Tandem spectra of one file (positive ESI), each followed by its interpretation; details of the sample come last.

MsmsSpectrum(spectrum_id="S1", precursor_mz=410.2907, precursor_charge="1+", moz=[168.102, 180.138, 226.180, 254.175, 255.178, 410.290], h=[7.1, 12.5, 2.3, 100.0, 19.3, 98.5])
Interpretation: Best ion formula, uncertain: C23H40NO5+. A better scan would help confirm this. RT = 3.9 min

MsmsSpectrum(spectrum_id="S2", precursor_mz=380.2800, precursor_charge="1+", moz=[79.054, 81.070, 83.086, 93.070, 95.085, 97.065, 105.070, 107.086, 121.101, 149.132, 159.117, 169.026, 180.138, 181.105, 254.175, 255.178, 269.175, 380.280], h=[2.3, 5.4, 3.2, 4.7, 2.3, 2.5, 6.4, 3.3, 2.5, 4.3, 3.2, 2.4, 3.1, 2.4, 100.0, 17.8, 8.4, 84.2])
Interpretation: Fragment formulas: 269.175 C15H25O4+, 254.175 C14H24NO3+, 149.132 C11H17+, 105.070 C8H9+, 93.070 C7H9+, 81.070 C6H9+. Best ion formula, uncertain: C22H38NO4+. RT = 3.9 min

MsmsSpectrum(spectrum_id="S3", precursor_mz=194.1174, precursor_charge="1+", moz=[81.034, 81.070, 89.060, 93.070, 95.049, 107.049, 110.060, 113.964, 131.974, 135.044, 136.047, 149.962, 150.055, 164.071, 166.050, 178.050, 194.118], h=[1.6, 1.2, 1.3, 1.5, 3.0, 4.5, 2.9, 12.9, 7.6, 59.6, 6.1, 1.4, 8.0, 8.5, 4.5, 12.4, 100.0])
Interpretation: Assigned ions: 164.071 C9H10NO2+, 150.055 C8H8NO2+, 135.044 C8H7O2+. C11H16NO2+; most likely C11H15NO2 as [M+H]+. No structure assigned. RT = 3.9 min

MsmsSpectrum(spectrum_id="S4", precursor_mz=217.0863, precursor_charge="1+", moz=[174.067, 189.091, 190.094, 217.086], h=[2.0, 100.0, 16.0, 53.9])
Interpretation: Best ion formula, uncertain: C13H13O3+. RT = 3.9 min

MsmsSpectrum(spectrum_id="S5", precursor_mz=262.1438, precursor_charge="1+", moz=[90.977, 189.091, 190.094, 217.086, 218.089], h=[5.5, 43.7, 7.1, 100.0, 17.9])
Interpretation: Fragment formulas: 217.086 C13H13O3+, 189.091 C12H13O2+. Best ion formula, uncertain: C15H20NO3+. RT = 3.9 min

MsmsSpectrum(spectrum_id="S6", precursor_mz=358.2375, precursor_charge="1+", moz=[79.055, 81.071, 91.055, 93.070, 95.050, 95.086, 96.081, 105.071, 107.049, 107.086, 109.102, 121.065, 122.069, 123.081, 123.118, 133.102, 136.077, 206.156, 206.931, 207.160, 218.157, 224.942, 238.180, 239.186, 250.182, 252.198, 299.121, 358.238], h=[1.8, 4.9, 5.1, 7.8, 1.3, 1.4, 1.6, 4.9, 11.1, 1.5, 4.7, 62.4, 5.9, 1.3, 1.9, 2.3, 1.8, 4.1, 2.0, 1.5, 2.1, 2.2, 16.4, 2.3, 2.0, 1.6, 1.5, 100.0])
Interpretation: Peaks explained: 238.180 C14H24NO2+, 121.065 C8H9O+, 107.049 C7H7O+. Best ion formula, uncertain: C22H32NO3+. RT = 3.9 min

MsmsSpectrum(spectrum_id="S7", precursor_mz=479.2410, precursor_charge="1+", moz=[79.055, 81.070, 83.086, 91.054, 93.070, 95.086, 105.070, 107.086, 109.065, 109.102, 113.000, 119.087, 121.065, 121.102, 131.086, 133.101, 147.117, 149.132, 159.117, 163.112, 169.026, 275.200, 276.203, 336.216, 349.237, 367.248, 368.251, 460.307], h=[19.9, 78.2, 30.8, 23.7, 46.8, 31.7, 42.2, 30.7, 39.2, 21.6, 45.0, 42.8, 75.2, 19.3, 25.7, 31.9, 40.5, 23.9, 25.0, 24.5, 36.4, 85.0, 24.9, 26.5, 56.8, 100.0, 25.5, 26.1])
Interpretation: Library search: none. Candidate ion formulas, none certain: C22H40O9P+ (score 0.45, explains 87%). Low-mass fragments fit 147.117 C11H15+, 133.101 C10H13+, 107.086 C8H11+, 105.070 C8H9+, 95.086 C7H11+, 93.070 C7H9+, 83.086 C6H11+, 81.070 C6H9+. RT = 3.9 min

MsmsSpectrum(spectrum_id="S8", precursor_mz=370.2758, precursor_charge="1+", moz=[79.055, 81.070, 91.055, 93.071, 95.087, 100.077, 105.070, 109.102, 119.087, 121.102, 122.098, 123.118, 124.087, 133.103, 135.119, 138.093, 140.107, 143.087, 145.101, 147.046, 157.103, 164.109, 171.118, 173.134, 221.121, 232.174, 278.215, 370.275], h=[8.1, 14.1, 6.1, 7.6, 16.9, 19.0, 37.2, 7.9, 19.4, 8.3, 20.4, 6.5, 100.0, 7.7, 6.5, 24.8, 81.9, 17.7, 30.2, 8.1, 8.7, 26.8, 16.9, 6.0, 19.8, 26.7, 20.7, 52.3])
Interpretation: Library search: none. No formula scored well. Low-mass fragments fit 145.101 C11H13+, 121.102 C9H13+, 109.102 C8H13+, 105.070 C8H9+, 100.077 C5H10NO+, 95.087 C7H11+, 81.070 C6H9+, 79.055 C6H7+. RT = 4.0 min

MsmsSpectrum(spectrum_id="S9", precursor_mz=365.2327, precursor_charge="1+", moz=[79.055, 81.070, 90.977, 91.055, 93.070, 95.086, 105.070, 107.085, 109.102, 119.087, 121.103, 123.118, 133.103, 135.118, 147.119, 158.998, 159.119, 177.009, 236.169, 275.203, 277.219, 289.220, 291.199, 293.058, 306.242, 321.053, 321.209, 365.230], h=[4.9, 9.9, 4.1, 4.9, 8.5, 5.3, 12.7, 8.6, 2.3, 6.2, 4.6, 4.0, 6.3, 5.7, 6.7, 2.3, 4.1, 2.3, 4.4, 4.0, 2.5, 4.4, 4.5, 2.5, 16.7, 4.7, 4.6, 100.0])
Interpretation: Ion formula C21H33O5+; adduct and structure open. A better scan would help confirm this. RT = 4.0 min

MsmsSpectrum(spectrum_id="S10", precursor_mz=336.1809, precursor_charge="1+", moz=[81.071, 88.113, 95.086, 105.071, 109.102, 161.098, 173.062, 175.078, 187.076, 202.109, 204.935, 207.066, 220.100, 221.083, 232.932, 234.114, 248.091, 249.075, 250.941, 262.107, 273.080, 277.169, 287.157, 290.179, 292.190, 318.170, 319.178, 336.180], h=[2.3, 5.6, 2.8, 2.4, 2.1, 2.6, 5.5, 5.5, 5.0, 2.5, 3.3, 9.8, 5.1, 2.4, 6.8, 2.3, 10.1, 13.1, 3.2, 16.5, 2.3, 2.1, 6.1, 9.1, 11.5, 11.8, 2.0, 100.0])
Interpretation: Assigned ions: 318.170 C18H24NO4+, 262.107 C14H16NO4+, 249.075 C13H13O5+. C18H26NO5+; most likely C18H25NO5 as [M+H]+. No structure assigned. RT = 4.0 min

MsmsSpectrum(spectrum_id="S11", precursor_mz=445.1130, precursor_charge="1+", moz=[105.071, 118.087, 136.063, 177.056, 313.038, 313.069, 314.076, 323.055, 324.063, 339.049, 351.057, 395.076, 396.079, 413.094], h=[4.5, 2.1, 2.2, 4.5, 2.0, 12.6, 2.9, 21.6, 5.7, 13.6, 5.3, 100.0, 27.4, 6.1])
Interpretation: Peaks explained: 395.076 C21H15O8+, 339.049 C18H11O7+, 323.055 C18H11O6+, 313.069 C17H13O6+. Best ion formula, uncertain: C22H21O10+. RT = 4.0 min

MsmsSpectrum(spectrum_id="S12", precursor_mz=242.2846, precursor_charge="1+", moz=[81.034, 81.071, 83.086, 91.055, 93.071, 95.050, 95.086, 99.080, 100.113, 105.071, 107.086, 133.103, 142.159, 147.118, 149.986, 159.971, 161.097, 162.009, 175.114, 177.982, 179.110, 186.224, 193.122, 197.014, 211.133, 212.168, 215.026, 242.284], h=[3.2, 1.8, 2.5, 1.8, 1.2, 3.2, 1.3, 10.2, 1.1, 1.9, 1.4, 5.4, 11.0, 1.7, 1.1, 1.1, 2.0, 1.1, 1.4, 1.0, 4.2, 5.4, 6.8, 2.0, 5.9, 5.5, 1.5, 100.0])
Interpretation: Main product ions: 142.159 C9H20N+, 83.086 C6H11+. Ion formula C16H36N+; adduct and structure open. RT = 4.0 min

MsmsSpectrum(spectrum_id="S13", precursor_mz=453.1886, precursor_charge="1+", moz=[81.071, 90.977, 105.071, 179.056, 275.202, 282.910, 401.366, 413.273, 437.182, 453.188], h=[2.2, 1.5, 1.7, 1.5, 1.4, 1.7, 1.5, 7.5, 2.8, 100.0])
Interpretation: Best ion formula, uncertain: C24H30NaO7+. Another ion of the same compound would help confirm this. RT = 4.0 min

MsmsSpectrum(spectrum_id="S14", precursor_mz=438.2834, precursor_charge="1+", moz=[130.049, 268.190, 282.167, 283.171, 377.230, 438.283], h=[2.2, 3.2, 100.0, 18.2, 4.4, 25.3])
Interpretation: C22H41NNaO6+; most likely C22H41NO6 as [M+Na]+. No structure assigned. Another ion of the same compound would help confirm this. RT = 4.0 min

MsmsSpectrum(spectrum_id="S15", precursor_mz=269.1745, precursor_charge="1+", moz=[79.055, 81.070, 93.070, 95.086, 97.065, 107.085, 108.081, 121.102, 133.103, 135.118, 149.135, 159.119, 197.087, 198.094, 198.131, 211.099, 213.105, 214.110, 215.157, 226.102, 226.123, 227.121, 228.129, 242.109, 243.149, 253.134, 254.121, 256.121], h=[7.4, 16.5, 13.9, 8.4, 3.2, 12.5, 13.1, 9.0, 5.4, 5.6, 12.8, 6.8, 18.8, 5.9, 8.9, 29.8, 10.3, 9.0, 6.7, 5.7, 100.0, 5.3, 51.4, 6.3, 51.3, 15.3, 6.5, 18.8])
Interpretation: Best ion formula, uncertain: C15H25O4+. A better scan would help confirm this. Some main peaks are unassigned, so the spectrum may be mixed. RT = 4.0 min

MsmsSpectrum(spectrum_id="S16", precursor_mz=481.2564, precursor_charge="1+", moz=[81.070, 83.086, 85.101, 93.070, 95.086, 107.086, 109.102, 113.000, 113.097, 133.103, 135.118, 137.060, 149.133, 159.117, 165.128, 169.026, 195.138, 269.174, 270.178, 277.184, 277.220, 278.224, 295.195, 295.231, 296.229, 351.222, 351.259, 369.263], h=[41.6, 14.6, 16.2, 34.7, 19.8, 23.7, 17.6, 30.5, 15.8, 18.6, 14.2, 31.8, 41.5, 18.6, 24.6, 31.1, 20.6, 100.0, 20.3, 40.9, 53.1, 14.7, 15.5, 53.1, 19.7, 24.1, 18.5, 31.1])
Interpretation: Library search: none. No formula scored well. Low-mass fragments fit 159.117 C12H15+, 149.133 C11H17+, 107.086 C8H11+, 95.086 C7H11+, 93.070 C7H9+, 85.101 C6H13+, 83.086 C6H11+, 81.070 C6H9+. RT = 4.0 min

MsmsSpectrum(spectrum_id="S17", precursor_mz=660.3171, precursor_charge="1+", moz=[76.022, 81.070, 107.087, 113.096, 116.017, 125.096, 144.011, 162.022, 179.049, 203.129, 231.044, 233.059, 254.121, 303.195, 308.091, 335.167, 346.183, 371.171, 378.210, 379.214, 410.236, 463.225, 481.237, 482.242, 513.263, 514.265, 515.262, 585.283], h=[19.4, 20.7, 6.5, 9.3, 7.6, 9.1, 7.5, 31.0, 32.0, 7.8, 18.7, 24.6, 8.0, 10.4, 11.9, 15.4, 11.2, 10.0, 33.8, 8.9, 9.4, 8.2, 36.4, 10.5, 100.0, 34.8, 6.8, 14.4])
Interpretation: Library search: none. No formula scored well. Precursor loses C2H5NO2 to 585.283. Low-mass fragments fit 107.087 C8H11+, 81.070 C6H9+. RT = 4.0 min

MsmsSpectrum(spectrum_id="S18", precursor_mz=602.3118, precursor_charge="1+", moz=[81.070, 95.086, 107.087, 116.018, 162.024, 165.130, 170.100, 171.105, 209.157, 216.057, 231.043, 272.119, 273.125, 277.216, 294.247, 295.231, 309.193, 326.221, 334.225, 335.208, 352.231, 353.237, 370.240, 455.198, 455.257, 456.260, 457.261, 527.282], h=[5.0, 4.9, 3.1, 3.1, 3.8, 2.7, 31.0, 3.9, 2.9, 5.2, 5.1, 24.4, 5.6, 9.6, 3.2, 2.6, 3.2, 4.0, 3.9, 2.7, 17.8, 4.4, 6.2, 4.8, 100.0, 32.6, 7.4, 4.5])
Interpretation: Best ion formula, uncertain: C28H48N3O9S+. Another ion of the same compound would help confirm this. RT = 4.0 min

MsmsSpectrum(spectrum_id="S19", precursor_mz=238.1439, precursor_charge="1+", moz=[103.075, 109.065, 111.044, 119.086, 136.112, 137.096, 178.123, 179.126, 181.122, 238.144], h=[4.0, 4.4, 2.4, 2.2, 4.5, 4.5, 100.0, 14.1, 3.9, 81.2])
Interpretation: Assigned ions: 178.123 C11H16NO+, 136.112 C9H14N+. C13H20NO3+; most likely C13H19NO3 as [M+H]+. No structure assigned. RT = 4.0 min

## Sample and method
Source: Zea mays with Bacillus subtilis
Instrument: Q-Exactive
Preparation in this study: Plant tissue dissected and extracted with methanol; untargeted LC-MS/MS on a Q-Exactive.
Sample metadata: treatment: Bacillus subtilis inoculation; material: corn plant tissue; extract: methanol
Title: Corn-Bacillus Interaction V
